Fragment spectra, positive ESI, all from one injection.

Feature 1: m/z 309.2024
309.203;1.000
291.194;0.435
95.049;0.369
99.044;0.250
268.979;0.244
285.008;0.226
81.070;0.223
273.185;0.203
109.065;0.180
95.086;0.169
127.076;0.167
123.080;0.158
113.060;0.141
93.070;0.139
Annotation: Small ions: 95.086 C7H11+, 81.070 C6H9+. Candidate ion formulas, none certain: C13H29N2O6+ (79% of fragment height). Retention 8.2 min.

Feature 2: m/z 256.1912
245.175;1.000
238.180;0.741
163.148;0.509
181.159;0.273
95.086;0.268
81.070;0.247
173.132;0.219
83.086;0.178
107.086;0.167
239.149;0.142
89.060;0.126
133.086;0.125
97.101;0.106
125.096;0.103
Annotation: Composition C14H26NO3+; not identified further. Retention 8.9 min.
Annotated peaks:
m/z 81.070 C6H9+
m/z 83.086 C6H11+
m/z 95.086 C7H11+
m/z 97.101 C7H13+
m/z 107.086 C8H11+
m/z 125.096 C8H13O+
m/z 163.148 C12H19+ (loss of C2H7NO3)
m/z 173.132 C13H17+ (loss of CH9NO3)
m/z 181.159 C12H21O+ (loss of C2H5NO2)
m/z 238.180 C14H24NO2+ (loss of H2O)

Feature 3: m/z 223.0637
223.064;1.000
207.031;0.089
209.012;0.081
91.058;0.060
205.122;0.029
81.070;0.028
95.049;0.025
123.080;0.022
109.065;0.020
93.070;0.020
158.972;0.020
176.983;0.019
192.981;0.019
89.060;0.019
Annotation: Small ions: 89.060 C4H9O2+. Often a marker: 89.060 (polyethylene glycol unit); isomers are possible. Retention 8.4 min.

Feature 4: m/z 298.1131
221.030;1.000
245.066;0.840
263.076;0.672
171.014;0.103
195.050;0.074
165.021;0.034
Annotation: Precursor loses H2O + NH3 to 263.076. Retention 7.9 min.

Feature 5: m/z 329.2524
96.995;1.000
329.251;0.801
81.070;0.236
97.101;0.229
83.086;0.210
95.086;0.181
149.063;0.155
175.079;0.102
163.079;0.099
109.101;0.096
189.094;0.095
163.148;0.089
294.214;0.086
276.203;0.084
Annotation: Small ions: 109.101 C8H13+, 97.101 C7H13+, 95.086 C7H11+, 83.086 C6H11+, 81.070 C6H9+. Retention 9.0 min.

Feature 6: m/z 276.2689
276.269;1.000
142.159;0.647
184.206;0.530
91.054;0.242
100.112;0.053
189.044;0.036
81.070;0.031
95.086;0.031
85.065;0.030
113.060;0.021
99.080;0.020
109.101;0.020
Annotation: [M]+ of C19H34N; best candidate, uncertain: Benzyl-tributylammonium, CCCC[N+](CCCC)(CCCC)Cc1ccccc1. Class: Benzene and substituted derivatives. Retention 8.2 min.
Chance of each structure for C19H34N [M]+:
Benzyl-tributylammonium, CCCC[N+](CCCC)(CCCC)Cc1ccccc1: 0.58
something else: 0.42
Annotated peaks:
m/z 81.070 C6H9+
m/z 91.054 C7H7+
m/z 95.086 C7H11+
m/z 100.112 C6H14N+
m/z 142.159 C9H20N+
m/z 184.206 C12H26N+ (loss of C7H8)
m/z 276.269 C19H34N+ (precursor)

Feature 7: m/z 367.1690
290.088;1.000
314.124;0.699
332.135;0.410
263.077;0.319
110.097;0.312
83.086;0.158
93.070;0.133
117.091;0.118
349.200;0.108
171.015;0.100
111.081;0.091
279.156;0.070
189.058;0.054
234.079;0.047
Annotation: Precursor loses H2O + NH3 to 332.135. Small ions: 110.097 C7H12N+, 93.070 C7H9+, 83.086 C6H11+. Retention 8.3 min.

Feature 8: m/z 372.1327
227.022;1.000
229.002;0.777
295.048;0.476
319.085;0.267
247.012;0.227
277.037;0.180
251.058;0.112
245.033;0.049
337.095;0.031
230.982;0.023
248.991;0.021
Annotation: Candidate ion formulas, none certain: C13H26NO9S+ (91% of fragment height). Retention 9.1 min.

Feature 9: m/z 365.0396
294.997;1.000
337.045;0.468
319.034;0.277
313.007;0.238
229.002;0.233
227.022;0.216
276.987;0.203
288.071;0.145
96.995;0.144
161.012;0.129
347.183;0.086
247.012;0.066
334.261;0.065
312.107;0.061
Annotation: Precursor loses CO to 337.045, CH2O2 to 319.034. Candidate ion formulas, none certain: C10H13N4O9S+ (84% of fragment height). Retention 8.0 min.

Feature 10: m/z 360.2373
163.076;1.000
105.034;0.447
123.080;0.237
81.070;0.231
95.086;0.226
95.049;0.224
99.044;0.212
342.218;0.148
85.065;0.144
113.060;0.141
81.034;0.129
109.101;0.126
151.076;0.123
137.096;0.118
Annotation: Small ions: 95.086 C7H11+, 81.070 C6H9+. Candidate ion formulas, none certain: C18H34NO6+ (92% of fragment height). Retention 9.0 min.

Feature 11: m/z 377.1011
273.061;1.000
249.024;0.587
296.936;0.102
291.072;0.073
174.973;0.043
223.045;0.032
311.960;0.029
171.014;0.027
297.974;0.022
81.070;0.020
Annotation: Candidate ion formulas, none certain: C15H22O9P+ (72% of fragment height). Retention 7.7 min.

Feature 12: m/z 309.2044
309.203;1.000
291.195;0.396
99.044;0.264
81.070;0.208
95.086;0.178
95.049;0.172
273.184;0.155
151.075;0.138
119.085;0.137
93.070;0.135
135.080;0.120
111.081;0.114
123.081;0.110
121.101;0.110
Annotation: Tentative composition C18H29O4+. Retention 9.0 min.
Annotated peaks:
m/z 81.070 C6H9+
m/z 93.070 C7H9+
m/z 95.049 C6H7O+
m/z 95.086 C7H11+
m/z 99.044 C5H7O2+
m/z 111.081 C7H11O+
m/z 119.085 C9H11+
m/z 121.101 C9H13+
m/z 123.081 C8H11O+
m/z 135.080 C9H11O+
m/z 151.075 C9H11O2+
m/z 273.184 C18H25O2+ (loss of 2 H2O)
m/z 291.195 C18H27O3+ (loss of H2O)
m/z 309.203 C18H29O4+ (precursor)

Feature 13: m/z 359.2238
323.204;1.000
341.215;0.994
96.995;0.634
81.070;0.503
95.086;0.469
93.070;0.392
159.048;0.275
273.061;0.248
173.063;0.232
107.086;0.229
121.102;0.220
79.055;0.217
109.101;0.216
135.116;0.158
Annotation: Reads as metal adduct ion. Retention 8.5 min.

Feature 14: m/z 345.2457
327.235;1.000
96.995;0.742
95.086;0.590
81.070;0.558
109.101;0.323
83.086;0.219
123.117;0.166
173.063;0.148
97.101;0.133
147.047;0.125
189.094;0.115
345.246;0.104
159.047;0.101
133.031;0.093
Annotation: Precursor loses H2O to 327.235. Small ions: 109.101 C8H13+, 97.101 C7H13+, 95.086 C7H11+, 83.086 C6H11+, 81.070 C6H9+. Candidate ion formulas, none certain: C19H37O3S+ (94% of fragment height). Retention 8.3 min.

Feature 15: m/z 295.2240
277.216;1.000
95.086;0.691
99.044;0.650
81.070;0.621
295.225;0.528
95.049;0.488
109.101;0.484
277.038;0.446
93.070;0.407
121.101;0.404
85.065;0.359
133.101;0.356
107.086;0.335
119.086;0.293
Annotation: Tentative composition C18H31O3+. Retention 8.6 min.
Annotated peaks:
m/z 81.070 C6H9+
m/z 85.065 C5H9O+
m/z 93.070 C7H9+
m/z 95.049 C6H7O+
m/z 95.086 C7H11+
m/z 99.044 C5H7O2+
m/z 107.086 C8H11+
m/z 109.101 C8H13+
m/z 119.086 C9H11+
m/z 121.101 C9H13+
m/z 133.101 C10H13+
m/z 277.216 C18H29O2+ (loss of H2O)
m/z 295.225 C18H31O3+ (precursor)

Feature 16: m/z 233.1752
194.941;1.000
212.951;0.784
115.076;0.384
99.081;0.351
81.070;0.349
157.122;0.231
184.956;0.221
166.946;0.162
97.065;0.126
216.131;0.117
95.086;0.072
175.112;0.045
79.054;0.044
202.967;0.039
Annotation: Tentative composition C12H25O4+. This spectrum alone may not be enough to confirm it. Some main peaks are unassigned, so the spectrum may be mixed. Retention 8.2 min.

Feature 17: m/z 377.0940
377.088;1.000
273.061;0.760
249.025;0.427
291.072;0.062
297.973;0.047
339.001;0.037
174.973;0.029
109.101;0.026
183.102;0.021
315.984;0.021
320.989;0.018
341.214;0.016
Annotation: Candidate ion formulas, none certain: C12H17N4O10+ (74% of fragment height). Retention 8.3 min.

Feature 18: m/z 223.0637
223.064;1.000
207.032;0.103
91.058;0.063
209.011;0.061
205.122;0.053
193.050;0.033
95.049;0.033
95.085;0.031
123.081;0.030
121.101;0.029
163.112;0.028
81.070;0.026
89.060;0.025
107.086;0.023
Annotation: Small ions: 107.086 C8H11+, 89.060 C4H9O2+, 81.070 C6H9+. Often a marker: 89.060 (polyethylene glycol unit); isomers are possible. Retention 7.9 min.

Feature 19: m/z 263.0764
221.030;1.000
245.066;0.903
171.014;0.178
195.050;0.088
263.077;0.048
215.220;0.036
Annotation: Precursor loses H2O to 245.066, C3H6 to 221.030. Candidate ion formulas, none certain: C10H15O8+ (90% of fragment height); C11H11N4O4+ (90% of fragment height). Top candidate: [M+H]+ of C10H14O8. Assuming C10H15O8+: peaks explained: 245.066 C10H13O7+, 221.030 C7H9O8+, 195.050 C6H11O7+, 171.014 C3H7O8+. Retention 7.9 min.

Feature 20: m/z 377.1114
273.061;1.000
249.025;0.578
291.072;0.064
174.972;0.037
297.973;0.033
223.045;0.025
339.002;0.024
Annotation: Candidate ion formulas, none certain: C14H22N2O8P+ (72% of fragment height); C15H21O11+ (78% of fragment height). Retention 8.4 min.

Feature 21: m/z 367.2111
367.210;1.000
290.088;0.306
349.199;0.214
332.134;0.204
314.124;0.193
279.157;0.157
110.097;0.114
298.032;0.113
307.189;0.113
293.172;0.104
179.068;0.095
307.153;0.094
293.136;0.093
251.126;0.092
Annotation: Precursor loses H2O to 349.199, C2H4O2 to 307.189. Small ions: 110.097 C7H12N+. Retention 8.4 min.

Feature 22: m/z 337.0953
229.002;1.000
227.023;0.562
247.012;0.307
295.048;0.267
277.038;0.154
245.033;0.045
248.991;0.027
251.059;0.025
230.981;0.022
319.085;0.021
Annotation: Precursor loses C3H6 to 295.048. Retention 8.9 min.

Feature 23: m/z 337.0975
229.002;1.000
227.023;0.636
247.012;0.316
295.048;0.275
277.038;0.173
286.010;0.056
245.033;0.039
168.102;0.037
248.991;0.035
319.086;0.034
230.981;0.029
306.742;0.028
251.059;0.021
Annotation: Unassigned. Retention 8.0 min.

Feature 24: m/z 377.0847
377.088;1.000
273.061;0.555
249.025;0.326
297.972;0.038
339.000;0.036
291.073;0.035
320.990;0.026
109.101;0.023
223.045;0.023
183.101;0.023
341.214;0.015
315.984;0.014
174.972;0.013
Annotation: Candidate ion formulas, none certain: C11H22O12P+ (69% of fragment height); C18H17O9+ (66% of fragment height); C13H17N2O11+ (69% of fragment height). Retention 8.3 min.

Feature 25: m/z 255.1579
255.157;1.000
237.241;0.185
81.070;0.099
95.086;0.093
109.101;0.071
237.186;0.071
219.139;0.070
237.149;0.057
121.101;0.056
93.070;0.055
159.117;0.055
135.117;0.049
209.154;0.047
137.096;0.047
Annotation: Likely formula C14H22O4 ([M+H]+, ion C14H23O4+). A better scan would help confirm this. Retention 8.2 min.
Annotated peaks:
m/z 81.070 C6H9+
m/z 93.070 C7H9+
m/z 95.086 C7H11+
m/z 109.101 C8H13+
m/z 121.101 C9H13+
m/z 135.117 C10H15+
m/z 137.096 C9H13O+
m/z 159.117 C12H15+ (loss of C2H8O4)
m/z 209.154 C13H21O2+ (loss of CH2O2)
m/z 219.139 C14H19O2+ (loss of 2 H2O)
m/z 237.149 C14H21O3+ (loss of H2O)
m/z 255.157 C14H23O4+ (precursor)

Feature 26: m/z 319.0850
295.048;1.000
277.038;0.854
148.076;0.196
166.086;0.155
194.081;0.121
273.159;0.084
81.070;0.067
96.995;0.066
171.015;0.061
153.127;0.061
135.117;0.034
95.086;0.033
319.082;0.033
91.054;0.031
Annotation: Precursor loses C3H6 to 277.038. Small ions: 81.070 C6H9+. Retention 8.0 min.

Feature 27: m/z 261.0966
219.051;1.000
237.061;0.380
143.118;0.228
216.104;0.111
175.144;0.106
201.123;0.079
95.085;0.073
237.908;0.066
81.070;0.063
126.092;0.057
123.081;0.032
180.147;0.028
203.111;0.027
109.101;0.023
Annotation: Precursor loses C3H6 to 219.051. Small ions: 81.070 C6H9+. Retention 9.1 min.

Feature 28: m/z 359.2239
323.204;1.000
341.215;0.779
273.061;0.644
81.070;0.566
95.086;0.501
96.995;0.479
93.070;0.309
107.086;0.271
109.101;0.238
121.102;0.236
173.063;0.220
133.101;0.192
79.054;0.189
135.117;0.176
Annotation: Reads as metal adduct ion. Retention 7.9 min.

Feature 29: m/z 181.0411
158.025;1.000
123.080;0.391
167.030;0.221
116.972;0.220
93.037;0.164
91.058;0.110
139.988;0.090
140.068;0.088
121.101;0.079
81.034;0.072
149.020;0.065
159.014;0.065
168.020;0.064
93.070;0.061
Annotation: Small ions: 93.070 C7H9+. Retention 8.4 min.

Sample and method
Sample: a blank or control run
